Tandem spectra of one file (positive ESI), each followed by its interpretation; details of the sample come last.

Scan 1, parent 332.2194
86.0970 100 C5H12N+
114.0680 45 C4H8N3O+
72.0823 36 C4H10N+
185.1653 31 C10H21N2O+ (C5H9NO4 lost)
84.0821 21 C5H10N+
159.0932 21 C10H11N2+ (C5H19NO5 lost)
110.0703 16
132.0802 13 C9H10N+
170.0592 12
120.0807 11 C8H10N+
127.0859 11 C6H11N2O+
116.0737 11
136.0771 10 C8H10NO+ (C7H20N2O4 lost)
217.1543 9 C10H21N2O3+ (C5H9NO2 lost)
147.1136 9 C6H15N2O2+ (C9H15NO3 lost)
89.0718 9 C3H9N2O+
219.1358 8 C9H19N2O4+ (C6H11NO lost)
141.1019 8 C7H13N2O+ (C8H17NO4 lost)
132.1020 8 C6H14NO2+
138.0546 7 C7H8NO2+ (C8H22N2O3 lost)
158.0883 7
186.1277 7 C13H16N+ (C2H14N2O5 lost)
84.0453 7 C4H6NO+
152.0713 7 C8H10NO2+ (C7H20N2O3 lost)
129.1058 7
182.0927 7 C8H12N3O2+ (C7H18O3 lost)
190.0527 6
166.0641 6
Assignment: Tentative composition C15H30N3O5+. (p = 0.89). Eluted at 2.5 min.
Candidates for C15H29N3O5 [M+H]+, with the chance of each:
  Leu-Ser-Ile, CCC(C)C(NC(=O)C(CO)NC(=O)C(N)CC(C)C)C(=O)O, p=0.15
  Ile-Ser-Ile, CCC(C)C(N)C(=O)NC(CO)C(=O)NC(C(=O)O)C(C)CC, p=0.11
  Leu-Val-Thr, CC(C)CC(N)C(=O)NC(C(=O)NC(C(=O)O)C(C)O)C(C)C, p=0.11
  Ile-Val-Thr, CCC(C)C(N)C(=O)NC(C(=O)NC(C(=O)O)C(C)O)C(C)C, p=0.07
  none of these, p=0.56

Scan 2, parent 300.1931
86.0969 100 C5H12N+
116.0710 49 C5H10NO2+ (C9H16N2O2 lost)
157.1350 45 C8H17N2O+ (C6H9NO3 lost)
70.0655 29 C4H8N+
110.0729 13 C5H8N3+ (C9H18O4 lost)
124.0799 12
166.0866 11 C9H12NO2+ (C5H14N2O2 lost)
138.0908 11 C8H12NO+ (C6H14N2O3 lost)
183.0648 11
120.0815 10 C8H10N+ (C6H16N2O4 lost)
141.1018 9 C7H13N2O+ (C7H13NO3 lost)
140.0829 9 C6H10N3O+ (C8H16O3 lost)
129.1034 8 C6H13N2O+ (C8H13NO3 lost)
110.0947 8
136.0771 8 C8H10NO+ (C6H16N2O3 lost)
158.1360 8
199.1837 8 C11H23N2O+ (C3H3NO3 lost)
130.0663 7 C9H8N+ (C5H18N2O4 lost)
84.0797 7 C5H10N+
156.0827 6 C11H10N+ (C3H16N2O4 lost)
169.0987 6 C8H13N2O2+ (C6H13NO2 lost)
87.0989 6
132.0812 6 C9H10N+ (C5H16N2O4 lost)
147.1132 5 C6H15N2O2+ (C8H11NO2 lost)
169.0773 5 C11H9N2+ (C3H17NO4 lost)
201.0615 5
146.0596 5 C9H8NO+ (C5H18N2O3 lost)
152.0769 5
Assignment: Ion C14H26N3O4+, likely [M+H]+ of C14H25N3O4; structure open. A better scan would help confirm this. (p = 0.92). Eluted at 2.9 min.

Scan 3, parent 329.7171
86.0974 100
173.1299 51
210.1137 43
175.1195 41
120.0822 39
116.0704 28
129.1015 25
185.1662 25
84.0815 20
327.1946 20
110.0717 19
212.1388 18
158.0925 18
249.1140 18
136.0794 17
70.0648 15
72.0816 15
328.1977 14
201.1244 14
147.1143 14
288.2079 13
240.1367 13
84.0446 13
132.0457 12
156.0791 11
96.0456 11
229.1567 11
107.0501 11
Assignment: Small ions: 120.0822 C8H10N+, 116.0704 C5H10NO2+, 86.0974 C5H12N+, 84.0815 C5H10N+, 72.0816 C4H10N+, 70.0648 C4H8N+. Possible markers: 120.0822 (phenylalanine immonium), 86.0974 (leucine or isoleucine immonium), 84.0815 (lysine or pipecolate immonium). Formula: undetermined. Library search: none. Eluted at 3.1 min.

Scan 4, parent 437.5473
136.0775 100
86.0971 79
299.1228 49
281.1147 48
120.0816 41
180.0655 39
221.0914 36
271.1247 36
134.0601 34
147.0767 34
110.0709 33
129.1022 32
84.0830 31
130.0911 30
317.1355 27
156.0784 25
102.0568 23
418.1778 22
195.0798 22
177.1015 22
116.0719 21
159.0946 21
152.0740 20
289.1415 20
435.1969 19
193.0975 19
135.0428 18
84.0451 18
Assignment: Small ions: 116.0719 C5H10NO2+, 102.0568 C4H8NO2+, 86.0971 C5H12N+, 84.0830 C5H10N+, 84.0451 C4H6NO+. Possible markers: 86.0971 (leucine or isoleucine immonium), 84.0830 (lysine or pipecolate immonium), 84.0451 (glutamate or glutamine fragment). Formula: undetermined. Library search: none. Eluted at 3.3 min.

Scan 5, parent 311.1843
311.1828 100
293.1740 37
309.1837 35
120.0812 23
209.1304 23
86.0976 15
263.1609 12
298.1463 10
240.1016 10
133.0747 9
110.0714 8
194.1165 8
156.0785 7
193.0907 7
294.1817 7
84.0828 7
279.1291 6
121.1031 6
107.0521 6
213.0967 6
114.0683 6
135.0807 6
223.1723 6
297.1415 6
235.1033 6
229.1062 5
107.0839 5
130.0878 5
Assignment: Neutral losses: H2O to 293.1740. Small ions: 121.1031 C9H13+, 86.0976 C5H12N+, 84.0828 C5H10N+. Possible markers: 86.0976 (leucine or isoleucine immonium), 84.0828 (lysine or pipecolate immonium). Formula: undetermined. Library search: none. Eluted at 3.4 min.

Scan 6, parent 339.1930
339.1934 100 C17H27N2O5+ precursor
239.1403 25 C12H19N2O3+ (C5H8O2 lost)
207.1132 17 C11H15N2O2+ (C6H12O3 lost)
307.1682 5 C16H23N2O4+ (CH4O lost)
125.0709 5 C6H9N2O+
120.0802 5 C8H10N+
86.0974 4 C5H12N+
175.1249 4 C11H15N2+ (C6H12O5 lost)
240.1458 3
126.0557 3 C6H8NO2+
182.0500 3
115.0728 3
183.1492 3 C10H19N2O+ (C7H8O4 lost)
320.2024 2
136.0764 2 C8H10NO+
110.0728 2
124.0640 2
287.0562 2
83.0478 2
148.0760 2 C9H10NO+ (C8H17NO4 lost)
225.1259 2 C11H17N2O3+ (C6H10O2 lost)
70.0659 2 C4H8N+
163.0872 2 C9H11N2O+ (C8H16O4 lost)
98.0985 2 C6H12N+
321.1825 2 C17H25N2O4+ (H2O lost)
243.1102 2
337.2194 2
84.0808 2 C5H10N+
Assignment: Tentative composition C17H27N2O5+. (p = 0.59). Eluted at 3.6 min.

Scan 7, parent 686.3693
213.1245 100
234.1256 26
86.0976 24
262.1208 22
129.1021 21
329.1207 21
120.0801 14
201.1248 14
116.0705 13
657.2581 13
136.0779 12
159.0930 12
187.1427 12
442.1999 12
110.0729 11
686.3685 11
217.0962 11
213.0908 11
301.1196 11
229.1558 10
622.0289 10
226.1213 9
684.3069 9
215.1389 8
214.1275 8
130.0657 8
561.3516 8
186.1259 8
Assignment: Small ions: 116.0705 C5H10NO2+, 86.0976 C5H12N+. Possible markers: 86.0976 (leucine or isoleucine immonium). Formula: undetermined. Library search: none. Eluted at 3.8 min.

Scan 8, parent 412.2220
120.0817 100 C8H10N+
110.0728 14 C5H8N3+
219.1495 14 C13H19N2O+ (C10H11NO3 lost)
86.0980 13 C5H12N+
132.0815 8 C9H10N+
166.0881 7 C9H12NO2+
72.0805 7 C4H10N+
313.1555 7 C18H21N2O3+ (C5H9NO lost)
175.0776 7 C11H11O2+
250.1433 7 C14H20NO3+ (C9H10N2O lost)
130.0668 7 C9H8N+
159.0905 6
410.2548 6
141.1040 6 C7H13N2O+
217.1127 6
121.0839 6
120.0577 6
136.0781 6 C8H10NO+
201.0890 6 C8H13N2O4+
70.0663 6 C4H8N+
412.2217 5 C23H30N3O4+ precursor
247.1471 5 C14H19N2O2+ (C9H11NO2 lost)
237.1627 5 C13H21N2O2+ (C10H9NO2 lost)
410.2078 5
249.1187 5
217.1423 5
146.0613 5 C9H8NO+
220.1377 4
Assignment: Ion C23H30N3O4+, likely [M+H]+ of C23H29N3O4; structure open. A better scan would help confirm this. (p = 0.71). Eluted at 3.9 min.
Candidates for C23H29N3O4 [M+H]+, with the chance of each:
  Val-Phe-Phe, CC(C)C(N)C(=O)NC(Cc1ccccc1)C(=O)NC(Cc1ccccc1)C(=O)O, p=0.28
  none of these, p=0.72

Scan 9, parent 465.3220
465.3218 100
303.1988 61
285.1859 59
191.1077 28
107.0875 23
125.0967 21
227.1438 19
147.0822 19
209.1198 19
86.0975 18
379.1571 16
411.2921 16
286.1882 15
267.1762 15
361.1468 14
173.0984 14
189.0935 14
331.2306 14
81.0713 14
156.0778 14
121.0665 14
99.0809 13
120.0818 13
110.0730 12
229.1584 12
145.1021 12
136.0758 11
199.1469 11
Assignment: Neutral losses: 3 H2O to 411.2921. Small ions: 120.0818 C8H10N+, 107.0875 C8H11+, 86.0975 C5H12N+, 81.0713 C6H9+. Possible markers: 120.0818 (phenylalanine immonium), 86.0975 (leucine or isoleucine immonium). Formula: undetermined. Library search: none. Eluted at 4.0 min.

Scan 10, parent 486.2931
484.3032 100
438.2955 30
143.1187 28 C7H15N2O+
156.0789 26
86.0977 24 C5H12N+
110.0726 20 C5H8N3+
201.1255 17 C9H17N2O3+
300.1562 16
420.2881 15 C18H38N5O6+ (C4H2O lost)
229.1193 14 C10H17N2O4+
276.1548 13 C11H22N3O5+
147.1139 12 C6H15N2O2+
185.1292 11 C9H17N2O2+
428.8546 10
129.1040 10 C6H13N2O+
466.2882 9
159.0946 9
258.1476 8 C11H20N3O4+
120.0841 8
130.0875 7 C6H12NO2+
467.3038 6
439.2981 6
211.1433 6 C6H19N4O4+
344.1657 6
446.8628 5
136.0771 5 C8H10NO+
342.2052 5
413.2357 5
Assignment: Tentative composition C22H40N5O7+. The call may need more than this one scan. (p = 0.56). Eluted at 4.1 min.

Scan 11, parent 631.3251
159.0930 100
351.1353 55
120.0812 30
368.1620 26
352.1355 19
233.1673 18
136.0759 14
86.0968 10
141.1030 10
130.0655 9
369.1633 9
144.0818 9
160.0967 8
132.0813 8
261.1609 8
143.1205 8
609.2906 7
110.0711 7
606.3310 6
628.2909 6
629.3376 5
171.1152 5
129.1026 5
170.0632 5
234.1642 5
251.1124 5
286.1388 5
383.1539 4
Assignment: Small ions: 143.1205 C7H15N2O+, 86.0968 C5H12N+. Formula: undetermined. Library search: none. Eluted at 4.3 min.

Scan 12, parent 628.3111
159.0923 100 C10H11N2+
351.1354 71
120.0813 30 C8H10N+
233.1658 30 C14H21N2O+
368.1624 25
86.0978 20 C5H12N+
136.0762 18 C8H10NO+
261.1603 16 C15H21N2O2+
130.0653 15 C9H8N+
132.0815 11 C9H10N+
160.0946 11
352.1425 10
201.1238 9 C9H17N2O3+
110.0718 9 C5H8N3+
625.0393 8
467.2381 7
609.2974 7
173.1313 7 C8H17N2O2+
170.0630 7
625.3022 6
300.1728 6
143.1180 6 C7H15N2O+
144.0820 6 C10H10N+
180.1002 6
468.2407 6
469.2528 5
185.1641 5
323.1428 5
Assignment: Tentative composition C27H46N7O8S+. The call may need more than this one scan. (p = 0.53). Eluted at 4.3 min.

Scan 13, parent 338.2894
338.2894 100 C24H36N+ precursor
134.0986 27 C9H12N+
267.2010 8
266.1935 5 C19H24N+ (C5H12 lost)
135.1018 2
Assignment: [M+H]+ of C24H35N; best candidate, uncertain: CC(C)(C)CC(C)(C)c1ccc(Nc2ccc(C(C)(C)C)cc2)cc1. (p = 0.65). Eluted at 9.2 min.
Candidates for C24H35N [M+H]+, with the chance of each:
  CC(C)(C)CC(C)(C)c1ccc(Nc2ccc(C(C)(C)C)cc2)cc1, p=0.65
  none of these, p=0.35

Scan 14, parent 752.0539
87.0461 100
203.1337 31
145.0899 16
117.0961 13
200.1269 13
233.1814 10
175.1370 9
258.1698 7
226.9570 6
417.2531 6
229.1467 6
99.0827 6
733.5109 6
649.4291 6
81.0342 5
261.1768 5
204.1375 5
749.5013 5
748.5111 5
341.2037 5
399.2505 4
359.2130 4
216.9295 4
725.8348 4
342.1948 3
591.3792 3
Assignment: Small ions: 99.0827 C6H11O+, 87.0461 C4H7O2+. Formula: undetermined. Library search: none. Eluted at 9.9 min.

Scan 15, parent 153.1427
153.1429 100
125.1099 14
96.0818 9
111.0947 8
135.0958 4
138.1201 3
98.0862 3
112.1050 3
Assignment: Neutral losses: C3H6 to 111.0947. Formula: undetermined. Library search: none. Eluted at 10.4 min.

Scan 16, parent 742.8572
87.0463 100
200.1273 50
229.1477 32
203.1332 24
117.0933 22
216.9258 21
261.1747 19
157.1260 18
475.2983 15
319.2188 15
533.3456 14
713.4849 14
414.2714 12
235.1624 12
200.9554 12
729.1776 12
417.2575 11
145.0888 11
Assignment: Small ions: 117.0933 C6H13O2+, 87.0463 C4H7O2+. Formula: undetermined. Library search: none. Eluted at 10.6 min.

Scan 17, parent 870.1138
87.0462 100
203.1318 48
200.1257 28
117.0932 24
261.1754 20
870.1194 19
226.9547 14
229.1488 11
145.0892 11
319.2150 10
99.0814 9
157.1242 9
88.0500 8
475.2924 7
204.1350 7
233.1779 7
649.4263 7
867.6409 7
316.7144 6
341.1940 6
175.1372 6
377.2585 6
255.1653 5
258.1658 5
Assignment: Small ions: 117.0932 C6H13O2+, 87.0462 C4H7O2+. Formula: undetermined. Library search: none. Eluted at 10.6 min.

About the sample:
Source: Mus musculus
Mass spectrometer: maXis
Study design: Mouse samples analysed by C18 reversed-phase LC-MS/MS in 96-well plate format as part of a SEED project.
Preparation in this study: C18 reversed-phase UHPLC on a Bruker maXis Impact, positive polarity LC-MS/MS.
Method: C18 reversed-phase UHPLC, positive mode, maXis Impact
Study: SEED - select analysis files
Repository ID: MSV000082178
